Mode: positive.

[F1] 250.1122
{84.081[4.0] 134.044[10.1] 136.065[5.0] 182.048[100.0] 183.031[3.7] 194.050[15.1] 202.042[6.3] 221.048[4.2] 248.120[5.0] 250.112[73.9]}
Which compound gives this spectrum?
Tentative composition C11H16N5S+. A better scan would help confirm this. It comes off at 4.0 min.

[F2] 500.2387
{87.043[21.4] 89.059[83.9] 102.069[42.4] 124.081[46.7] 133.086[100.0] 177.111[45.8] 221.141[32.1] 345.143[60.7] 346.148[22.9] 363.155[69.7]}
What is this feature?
By mass alone: 133.086 C6H13O3+. Possible markers: 133.086 (polyethylene glycol unit). It comes off at 4.0 min.

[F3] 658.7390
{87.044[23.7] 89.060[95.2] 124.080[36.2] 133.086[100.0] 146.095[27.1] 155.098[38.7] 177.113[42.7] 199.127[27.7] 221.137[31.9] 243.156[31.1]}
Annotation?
By mass alone: 133.086 C6H13O3+, 89.060 C4H9O2+, 87.044 C4H7O2+. Possible markers: 133.086 (polyethylene glycol unit), 89.060 (polyethylene glycol unit). It comes off at 4.0 min.

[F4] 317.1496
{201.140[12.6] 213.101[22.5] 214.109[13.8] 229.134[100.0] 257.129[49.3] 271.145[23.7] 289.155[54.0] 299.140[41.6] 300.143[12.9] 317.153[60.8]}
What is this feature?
Candidate ion formulas, none certain: C17H21N2O4+ 0.96. If right, neutral C17H20N2O4, [M+H]+. Under C17H21N2O4+: assigned ions: 299.140 C17H19N2O3+, 289.155 C16H21N2O3+, 271.145 C16H19N2O2+, 257.129 C15H17N2O2+, 229.134 C14H17N2O+, 201.140 C13H17N2+. Losses from the precursor: H2O to 299.140, CO to 289.155, CH2O2 to 271.145, C2H4O2 to 257.129. It comes off at 4.0 min.

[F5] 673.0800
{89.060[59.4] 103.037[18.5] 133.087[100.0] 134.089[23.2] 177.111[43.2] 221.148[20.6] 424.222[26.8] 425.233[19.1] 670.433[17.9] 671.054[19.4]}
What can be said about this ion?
By mass alone: 133.087 C6H13O3+, 89.060 C4H9O2+. Possible markers: 133.087 (polyethylene glycol unit), 89.060 (polyethylene glycol unit). It comes off at 4.0 min.

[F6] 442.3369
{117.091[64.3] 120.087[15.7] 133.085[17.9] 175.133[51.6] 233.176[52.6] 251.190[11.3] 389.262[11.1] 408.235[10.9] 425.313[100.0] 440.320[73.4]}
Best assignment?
By mass alone: 117.091 C6H13O2+. It comes off at 4.0 min.

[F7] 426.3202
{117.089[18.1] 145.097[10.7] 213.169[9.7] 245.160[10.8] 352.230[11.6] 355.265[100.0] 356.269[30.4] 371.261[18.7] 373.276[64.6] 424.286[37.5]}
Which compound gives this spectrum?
Composition C24H44NO5+; not identified further. A better scan would help confirm this. It comes off at 4.0 min.

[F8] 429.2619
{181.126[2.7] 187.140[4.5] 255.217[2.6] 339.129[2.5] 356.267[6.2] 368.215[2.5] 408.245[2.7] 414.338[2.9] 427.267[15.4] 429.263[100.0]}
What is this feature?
Composition C24H38NaO5+; not identified further. Another ion of the same compound would help confirm this. It comes off at 4.1 min.

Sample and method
Sample origin: Homo sapiens
Instrument: maXis
Study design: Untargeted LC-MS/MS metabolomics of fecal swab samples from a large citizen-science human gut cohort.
Material: feces
Extract: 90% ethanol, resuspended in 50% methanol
Project: AmericanGut3K dataset
Accession: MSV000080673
